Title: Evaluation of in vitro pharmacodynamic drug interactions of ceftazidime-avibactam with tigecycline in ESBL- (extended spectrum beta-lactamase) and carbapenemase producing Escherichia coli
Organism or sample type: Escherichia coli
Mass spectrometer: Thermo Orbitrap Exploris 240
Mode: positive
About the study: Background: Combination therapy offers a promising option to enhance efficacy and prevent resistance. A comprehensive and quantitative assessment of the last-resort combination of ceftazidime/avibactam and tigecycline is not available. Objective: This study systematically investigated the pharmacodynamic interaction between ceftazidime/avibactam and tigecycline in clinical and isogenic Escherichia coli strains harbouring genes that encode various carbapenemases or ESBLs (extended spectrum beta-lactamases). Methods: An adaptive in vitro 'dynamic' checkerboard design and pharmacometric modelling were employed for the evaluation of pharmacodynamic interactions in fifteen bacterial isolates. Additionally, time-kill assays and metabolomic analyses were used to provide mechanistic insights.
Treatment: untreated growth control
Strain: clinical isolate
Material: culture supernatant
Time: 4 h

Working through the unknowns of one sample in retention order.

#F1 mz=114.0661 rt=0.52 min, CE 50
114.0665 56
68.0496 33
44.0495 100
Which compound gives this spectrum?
Ion C4H8N3O+, likely [M+H]+ of C4H7N3O; structure open. Confidence 0.88. The spectrum may be mixed.
Possible structures for C4H7N3O [M+H]+ (probability): Creatinine, CN1CC(=O)NC1=N 40% | not listed 60%

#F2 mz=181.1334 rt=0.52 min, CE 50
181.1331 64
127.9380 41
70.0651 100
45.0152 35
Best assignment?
Ion C10H17N2O+, likely [M+H]+ of C10H16N2O; structure open. Confidence 0.79. The spectrum may be mixed.

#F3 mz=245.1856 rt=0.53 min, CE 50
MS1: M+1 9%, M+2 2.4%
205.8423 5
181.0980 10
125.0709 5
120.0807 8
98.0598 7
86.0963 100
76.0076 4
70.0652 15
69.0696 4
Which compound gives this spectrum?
Tentatively H-Leu-Ile-OH, CCC(C)C(NC(=O)C(N)CC(C)C)C(=O)O or a related isomer (C12H24N2O3, [M+H]+). Class: Carboxylic acids and derivatives. Confidence 0.57.

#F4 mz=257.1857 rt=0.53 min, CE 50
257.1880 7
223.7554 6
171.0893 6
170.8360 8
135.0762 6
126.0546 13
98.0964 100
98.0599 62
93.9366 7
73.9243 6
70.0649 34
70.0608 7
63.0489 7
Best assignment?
Best ion formula, uncertain: C13H25N2O3+. Confidence 0.83. The spectrum may be mixed.

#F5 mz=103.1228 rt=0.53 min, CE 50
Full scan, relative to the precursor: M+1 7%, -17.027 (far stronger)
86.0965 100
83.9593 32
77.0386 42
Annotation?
Losses from the precursor: NH3 to 86.0965. Ion C5H15N2+, likely [M+H]+ of C5H14N2; structure open. Class: Organonitrogen compounds. Confidence 0.85.
Possible structures for C5H14N2 [M+H]+ (probability): Dimethylaminopropylamine, CN(C)CCCN 30% | Cadaverine, NCCCCCN 5% | N-Isopropylethylenediamine, CC(C)NCCN 3% | not listed 62%

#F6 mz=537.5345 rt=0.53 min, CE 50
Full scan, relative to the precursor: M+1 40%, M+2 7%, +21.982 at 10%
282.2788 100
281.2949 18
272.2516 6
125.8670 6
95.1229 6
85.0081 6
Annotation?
Best ion formula, uncertain: C34H69N2O2+. Confidence 0.84.
Possible structures for C34H68N2O2 [M+H]+ (probability): N-[2-(hexadecanoylamino)ethyl]hexadecanamide, CCCCCCCCCCCCCCCC(=O)NCCNC(=O)CCCCCCCCCCCCCCC 46% | 2-hexyl-N-[2-(2-hexyldecanoylamino)ethyl]decanamide, CCCCCCCCC(CCCCCC)C(=O)NCCNC(=O)C(CCCCCC)CCCCCCCC 4% | not listed 50%

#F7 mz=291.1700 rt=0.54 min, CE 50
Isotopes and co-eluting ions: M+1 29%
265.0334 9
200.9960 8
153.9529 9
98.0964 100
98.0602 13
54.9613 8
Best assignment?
Tentatively ethyl piperidinoacetylaminobenzoate, CCOC(=O)c1ccc(NC(=O)CN2CCCCC2)cc1 or a related isomer (C16H22N2O3, [M+H]+). Confidence 0.51.
Possible structures for C16H22N2O3 [M+H]+ (probability): ethyl piperidinoacetylaminobenzoate, CCOC(=O)c1ccc(NC(=O)CN2CCCCC2)cc1 15% | not listed 85%

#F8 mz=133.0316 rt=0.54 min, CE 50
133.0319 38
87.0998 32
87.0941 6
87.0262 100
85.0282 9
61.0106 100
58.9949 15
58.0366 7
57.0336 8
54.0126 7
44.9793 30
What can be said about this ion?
Losses from the precursor: CH2O2 to 87.0262. Ion C5H9O2S+, likely [M+H]+ of C5H8O2S; structure open. Confidence 0.72. The spectrum may be mixed.
Possible structures for C5H8O2S [M+H]+ (probability): 3-methylsulfanyloxolan-2-one, CSC1CCOC1=O 19% | not listed 81%
